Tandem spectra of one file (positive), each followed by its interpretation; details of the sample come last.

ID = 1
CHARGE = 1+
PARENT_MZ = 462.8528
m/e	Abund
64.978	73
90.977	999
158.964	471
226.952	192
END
Reads as salt cluster ion (C4H8O10Cl2Na6K+). Estimated probability 0.87. Observed at 7.6 min.

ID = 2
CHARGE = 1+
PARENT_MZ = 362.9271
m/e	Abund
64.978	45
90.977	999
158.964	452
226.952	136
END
Reads as salt cluster ion (C5H5O10Na6+). Estimated probability 0.94. Observed at 7.6 min.

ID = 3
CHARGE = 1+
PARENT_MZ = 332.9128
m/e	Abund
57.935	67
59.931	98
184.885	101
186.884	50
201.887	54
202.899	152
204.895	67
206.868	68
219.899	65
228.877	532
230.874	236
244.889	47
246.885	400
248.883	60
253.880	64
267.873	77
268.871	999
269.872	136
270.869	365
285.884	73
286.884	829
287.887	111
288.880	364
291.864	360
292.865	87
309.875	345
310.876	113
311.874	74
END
Reads as inorganic or metal-containing ion. Estimated probability 0.80. Observed at 7.8 min.

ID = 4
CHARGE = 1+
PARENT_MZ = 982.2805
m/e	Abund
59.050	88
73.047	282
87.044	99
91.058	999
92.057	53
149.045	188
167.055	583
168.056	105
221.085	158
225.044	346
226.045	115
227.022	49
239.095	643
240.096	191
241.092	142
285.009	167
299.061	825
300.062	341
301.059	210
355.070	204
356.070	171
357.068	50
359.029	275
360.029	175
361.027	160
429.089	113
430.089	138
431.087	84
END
Reads as siloxane background ion. Estimated probability 0.95. Observed at 7.3 min.

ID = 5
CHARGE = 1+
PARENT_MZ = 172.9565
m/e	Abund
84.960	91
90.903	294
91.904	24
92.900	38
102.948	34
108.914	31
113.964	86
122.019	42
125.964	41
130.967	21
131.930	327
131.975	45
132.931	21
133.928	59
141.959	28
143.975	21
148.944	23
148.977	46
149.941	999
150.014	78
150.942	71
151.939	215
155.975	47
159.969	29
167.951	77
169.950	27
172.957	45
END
Reads as inorganic or metal-containing ion. Estimated probability 0.80. Observed at 7.8 min.

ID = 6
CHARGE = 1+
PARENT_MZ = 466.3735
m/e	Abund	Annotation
55.055	36
57.070	397	C4H9+
64.978	245
71.086	478	C5H11+
73.029	626	C3H5O2+
73.065	36
85.101	298	C6H13+
87.045	299	C4H7O2+
89.060	999
89.939	39
90.977	581
94.129	45
99.117	59	C7H15+
100.112	90
133.086	839
162.997	64
177.112	169
217.943	41
227.175	314
239.150	822	C10H23O6+
354.225	45
421.354	84	C23H49O6+
423.331	65	C22H47O7+
466.373	59	precursor
END
Likely formula C24H48O7 ([M+NH4]+, ion C24H52NO7+). Estimated probability 0.87. Observed at 7.6 min.
Ranked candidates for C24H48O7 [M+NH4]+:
- CCCCCCCCCCCCCC(=O)OCCOCCOCCOCCOCCO (0.07)
- CCCCCCCCCCCCCOCCOCCOCCOCCOCCOC=O (in silico) (0.07)
- CCCCCCCCCCCCOCCOCCOCCOCCOCCOC(C)=O (0.04)
- something else (0.82)

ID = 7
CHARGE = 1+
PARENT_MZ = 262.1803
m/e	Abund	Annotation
57.070	63	C4H9+
58.066	329	C3H8N+
59.061	21
64.978	192
87.923	24
98.852	26
119.037	26
162.997	32
181.950	30
189.090	55	C12H13O2+
222.978	48
262.180	999	precursor
END
Ion formula probably C16H24NO2+. Estimated probability 0.61. Observed at 7.4 min.

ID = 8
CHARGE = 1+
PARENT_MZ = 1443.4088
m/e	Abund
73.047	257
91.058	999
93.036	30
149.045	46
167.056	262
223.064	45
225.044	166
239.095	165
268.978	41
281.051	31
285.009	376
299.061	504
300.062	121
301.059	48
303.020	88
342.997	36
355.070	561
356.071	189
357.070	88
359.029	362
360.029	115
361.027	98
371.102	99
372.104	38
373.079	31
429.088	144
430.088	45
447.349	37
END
Reads as siloxane background ion. Estimated probability 0.95. Observed at 7.3 min.

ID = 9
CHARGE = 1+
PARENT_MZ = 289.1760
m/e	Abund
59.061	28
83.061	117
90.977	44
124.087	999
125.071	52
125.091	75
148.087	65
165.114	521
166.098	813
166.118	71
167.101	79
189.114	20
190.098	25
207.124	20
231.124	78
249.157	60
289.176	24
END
Tentative formulas, best first: C13H25N2O5+, score 0.35. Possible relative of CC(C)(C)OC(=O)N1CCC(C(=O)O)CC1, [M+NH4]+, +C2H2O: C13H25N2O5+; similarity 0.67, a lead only. Observed at 7.7 min.

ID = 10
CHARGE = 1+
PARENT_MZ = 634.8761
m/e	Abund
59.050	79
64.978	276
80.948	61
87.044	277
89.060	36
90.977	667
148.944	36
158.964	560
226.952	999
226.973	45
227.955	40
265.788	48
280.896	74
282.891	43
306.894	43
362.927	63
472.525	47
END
Reads as inorganic or metal-containing ion. Estimated probability 0.80. Observed at 7.7 min.

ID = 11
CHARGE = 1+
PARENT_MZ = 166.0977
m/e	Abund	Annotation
84.045	67	C4H6NO+
124.087	999	C6H10N3+
125.071	83	C6H9N2O+
125.082	146
125.091	73
148.087	22
166.098	341	precursor
END
Likely formula C8H11N3O ([M+H]+, ion C8H12N3O+). Estimated probability 0.89. Observed at 7.6 min.
Ranked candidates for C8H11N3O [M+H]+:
- N-(2,5-dimethylpyrimidin-4-yl)acetamide, CC(=O)Nc1nc(C)ncc1C (in silico) (0.09)
- CC(=O)Nc1cnc(C)nc1C (in silico) (0.04)
- CC(=O)Nc1nc(C)cnc1C (in silico) (0.04)
- something else (0.83)

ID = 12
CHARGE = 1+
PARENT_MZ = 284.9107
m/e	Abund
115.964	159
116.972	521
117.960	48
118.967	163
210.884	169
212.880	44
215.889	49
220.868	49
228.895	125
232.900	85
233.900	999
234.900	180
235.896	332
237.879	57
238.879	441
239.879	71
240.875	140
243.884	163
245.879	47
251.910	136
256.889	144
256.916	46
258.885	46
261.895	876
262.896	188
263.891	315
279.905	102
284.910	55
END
Reads as inorganic or metal-containing ion. Estimated probability 0.80. Observed at 7.7 min.

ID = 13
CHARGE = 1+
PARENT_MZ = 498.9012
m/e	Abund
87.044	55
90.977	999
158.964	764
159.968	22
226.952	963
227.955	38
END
Reads as salt cluster ion (C7H3O10F6Na6+). Estimated probability 0.96. Observed at 7.7 min.

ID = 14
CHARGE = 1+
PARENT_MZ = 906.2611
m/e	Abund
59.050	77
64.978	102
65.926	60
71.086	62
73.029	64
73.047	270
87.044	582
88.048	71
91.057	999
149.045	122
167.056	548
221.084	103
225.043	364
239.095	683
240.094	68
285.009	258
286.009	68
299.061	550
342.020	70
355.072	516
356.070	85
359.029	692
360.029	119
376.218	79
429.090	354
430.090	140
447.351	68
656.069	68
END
Reads as siloxane background ion. Estimated probability 0.95. Observed at 7.5 min.

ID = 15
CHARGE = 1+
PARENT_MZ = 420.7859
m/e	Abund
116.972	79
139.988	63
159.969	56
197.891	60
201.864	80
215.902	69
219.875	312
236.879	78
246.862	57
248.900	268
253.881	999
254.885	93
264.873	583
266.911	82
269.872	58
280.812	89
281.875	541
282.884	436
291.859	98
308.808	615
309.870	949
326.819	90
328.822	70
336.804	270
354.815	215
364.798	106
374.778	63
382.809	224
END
Reads as inorganic or metal-containing ion. Estimated probability 0.80. Observed at 7.8 min.

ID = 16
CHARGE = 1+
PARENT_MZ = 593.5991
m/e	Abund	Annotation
59.050	34
59.061	99	C2H7N2+
64.978	134
87.044	39
90.977	150
275.758	32
282.277	31
309.325	299	C20H41N2+
310.309	999	C20H40NO+
311.313	192
327.337	320	C20H43N2O+
498.124	32
593.596	50	precursor
END
[M+H]+ of C38H76N2O2; probably CCCCCCCCCCCCCCCCCC(=O)NCCNC(=O)CCCCCCCCCCCCCCCCC or a near isomer. Estimated probability 0.74. Observed at 7.6 min.
Ranked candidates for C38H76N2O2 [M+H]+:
- CCCCCCCCCCCCCCCCCC(=O)NCCNC(=O)CCCCCCCCCCCCCCCCC (0.74)
- something else (0.26)

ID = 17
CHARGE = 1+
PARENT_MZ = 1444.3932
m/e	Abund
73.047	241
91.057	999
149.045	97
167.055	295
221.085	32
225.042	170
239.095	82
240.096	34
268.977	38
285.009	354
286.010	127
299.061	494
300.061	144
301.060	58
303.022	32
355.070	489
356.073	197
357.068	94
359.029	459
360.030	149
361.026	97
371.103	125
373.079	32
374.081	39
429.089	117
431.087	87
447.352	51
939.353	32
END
Reads as siloxane background ion. Estimated probability 0.95. Observed at 7.5 min.

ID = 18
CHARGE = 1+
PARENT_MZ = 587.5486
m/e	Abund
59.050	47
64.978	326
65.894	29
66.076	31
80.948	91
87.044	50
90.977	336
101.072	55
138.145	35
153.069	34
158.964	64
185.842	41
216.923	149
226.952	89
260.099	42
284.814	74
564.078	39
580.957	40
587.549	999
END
Reads as inorganic or metal-containing ion. Estimated probability 0.80. Observed at 7.7 min.

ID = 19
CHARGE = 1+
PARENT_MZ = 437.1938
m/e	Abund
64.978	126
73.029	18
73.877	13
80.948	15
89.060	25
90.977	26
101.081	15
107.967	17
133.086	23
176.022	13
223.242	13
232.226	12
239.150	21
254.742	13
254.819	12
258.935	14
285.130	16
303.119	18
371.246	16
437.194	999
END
Ion formula probably C24H30NaO6+. This spectrum alone may not be enough to confirm it. Observed at 7.7 min.

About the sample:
Mass spectrometer: Q Exactive
Sample metadata: run type: blank; method: C18 RP UHPLC, positive LC-MS/MS, Q Exactive
Title: Kulomo-related molecule 94NPD1
